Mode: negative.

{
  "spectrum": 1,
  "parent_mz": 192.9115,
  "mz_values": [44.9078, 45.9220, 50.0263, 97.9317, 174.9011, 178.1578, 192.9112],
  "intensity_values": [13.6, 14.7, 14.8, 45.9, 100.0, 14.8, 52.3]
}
Reads as inorganic or metal-containing ion. This scan alone may not settle the call. Confidence 0.78. Elutes at 1119 s. CE 77.

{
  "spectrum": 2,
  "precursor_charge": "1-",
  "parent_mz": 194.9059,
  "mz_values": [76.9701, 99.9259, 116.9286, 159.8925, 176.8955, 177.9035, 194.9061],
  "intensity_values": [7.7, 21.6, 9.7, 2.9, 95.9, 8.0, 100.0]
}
Reads as inorganic or metal-containing ion. Confidence 0.80. Elutes at 1120 s. CE 77.

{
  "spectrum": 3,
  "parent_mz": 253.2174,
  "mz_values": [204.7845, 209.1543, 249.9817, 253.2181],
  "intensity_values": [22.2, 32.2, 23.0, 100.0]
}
C16H29O2-; most likely C16H30O2 as [M-H]-. No structure assigned. Elutes at 1121 s. CE 77.

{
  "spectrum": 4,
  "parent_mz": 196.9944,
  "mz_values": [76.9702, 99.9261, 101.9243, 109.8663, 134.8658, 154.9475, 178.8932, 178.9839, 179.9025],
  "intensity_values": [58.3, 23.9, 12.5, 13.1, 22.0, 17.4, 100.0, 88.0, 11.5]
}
Reads as inorganic or metal-containing ion. Confidence 0.80. The spectrum may be mixed. Elutes at 1121 s. CE 77.

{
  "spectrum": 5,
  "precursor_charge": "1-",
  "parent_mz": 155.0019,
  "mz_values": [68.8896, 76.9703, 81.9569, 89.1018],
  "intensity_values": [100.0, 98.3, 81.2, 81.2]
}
Best ion formula, uncertain: C3H7O5S-. Elutes at 1120 s. CE 77.

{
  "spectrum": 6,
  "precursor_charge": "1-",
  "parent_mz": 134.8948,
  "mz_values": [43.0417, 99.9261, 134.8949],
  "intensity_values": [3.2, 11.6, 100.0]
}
Reads as inorganic or metal-containing ion. This scan alone may not settle the call. Confidence 0.78. Elutes at 1120 s. CE 77.

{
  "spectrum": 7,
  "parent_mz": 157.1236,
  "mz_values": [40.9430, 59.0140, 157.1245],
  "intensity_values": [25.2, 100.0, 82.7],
  "assignment": ["", "C2H3O2- (C7H14 lost)", "precursor"]
}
C9H17O2-; most likely C9H18O2 as [M-H]-. No structure assigned. This scan alone may not settle the call. Confidence 0.92. The spectrum may be mixed. Elutes at 1117 s. CE 77.
Chance of each structure for C9H18O2 [M-H]-: 3,5,5-trimethyl-hexanoic acid, CC(CC(=O)O)CC(C)(C)C, p=0.16; something else, p=0.84

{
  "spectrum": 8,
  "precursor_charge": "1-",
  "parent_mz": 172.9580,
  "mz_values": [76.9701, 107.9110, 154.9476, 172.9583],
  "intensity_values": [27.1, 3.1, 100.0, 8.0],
  "assignment": ["CHO2S- (CH4O3S lost)", "", "C2H3O4S2- (H2O lost)", "precursor"]
}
Best ion formula, uncertain: C2H5O5S2-. This scan alone may not settle the call. Confidence 0.87. Elutes at 1120 s. CE 77.

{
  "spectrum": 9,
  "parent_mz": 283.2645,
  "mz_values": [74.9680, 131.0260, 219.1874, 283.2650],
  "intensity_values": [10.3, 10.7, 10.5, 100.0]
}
Ion formula C18H35O2-; adduct and structure open. Elutes at 1119 s. CE 77.

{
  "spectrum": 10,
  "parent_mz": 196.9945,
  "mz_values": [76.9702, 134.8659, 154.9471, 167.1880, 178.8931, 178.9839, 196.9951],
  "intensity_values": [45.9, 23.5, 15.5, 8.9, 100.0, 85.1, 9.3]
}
Reads as inorganic or metal-containing ion. Confidence 0.80. The spectrum may be mixed. Elutes at 1117 s. CE 77.

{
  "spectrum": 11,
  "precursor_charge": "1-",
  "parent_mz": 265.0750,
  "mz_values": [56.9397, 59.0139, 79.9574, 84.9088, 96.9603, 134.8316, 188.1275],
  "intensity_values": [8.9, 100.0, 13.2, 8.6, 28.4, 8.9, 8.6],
  "assignment": ["", "C2H3O2-", "", "", "HO4S-", "", ""]
}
Ion formula C10H17O6S-; adduct and structure open. This scan alone may not settle the call. Confidence 0.93. Elutes at 1119 s. CE 77.

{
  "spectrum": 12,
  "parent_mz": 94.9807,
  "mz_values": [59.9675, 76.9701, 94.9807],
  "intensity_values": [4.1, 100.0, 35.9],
  "assignment": ["", "CHO2S- (H2O lost)", "precursor"]
}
Ion formula CH3O3S-; adduct and structure open. This scan alone may not settle the call. Confidence 0.93. Elutes at 1119 s. CE 77.
Chance of each structure for CH4O3S [M-H]-: Methanesulfonic acid, CS(=O)(=O)O, p=0.26; C=S(=O)(O)O, p=0.03; something else, p=0.71

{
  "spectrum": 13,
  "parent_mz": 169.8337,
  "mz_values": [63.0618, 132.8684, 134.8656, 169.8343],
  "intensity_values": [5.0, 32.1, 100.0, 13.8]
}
Reads as inorganic or metal-containing ion. This scan alone may not settle the call. Confidence 0.78. Elutes at 1117 s. CE 77.

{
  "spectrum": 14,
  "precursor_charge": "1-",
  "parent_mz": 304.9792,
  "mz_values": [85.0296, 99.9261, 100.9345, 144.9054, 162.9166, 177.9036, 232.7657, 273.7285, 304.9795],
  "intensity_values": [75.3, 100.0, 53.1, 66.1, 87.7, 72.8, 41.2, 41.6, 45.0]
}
Reads as inorganic or metal-containing ion. Confidence 0.80. Elutes at 1120 s. CE 77.

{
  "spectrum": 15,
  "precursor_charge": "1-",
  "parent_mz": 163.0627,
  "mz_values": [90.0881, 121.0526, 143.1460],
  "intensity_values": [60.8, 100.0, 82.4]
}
Ion formula C7H7N4O-; adduct and structure open. This scan alone may not settle the call. Elutes at 1120 s. CE 77.

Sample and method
Acquired on: Thermo Orbitrap Exploris 240
Preparation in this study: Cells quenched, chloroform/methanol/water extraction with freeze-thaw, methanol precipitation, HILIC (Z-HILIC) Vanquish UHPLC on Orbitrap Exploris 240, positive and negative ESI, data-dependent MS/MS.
Run type: pooled QC
Sample metadata: material: Bacterial cells
Data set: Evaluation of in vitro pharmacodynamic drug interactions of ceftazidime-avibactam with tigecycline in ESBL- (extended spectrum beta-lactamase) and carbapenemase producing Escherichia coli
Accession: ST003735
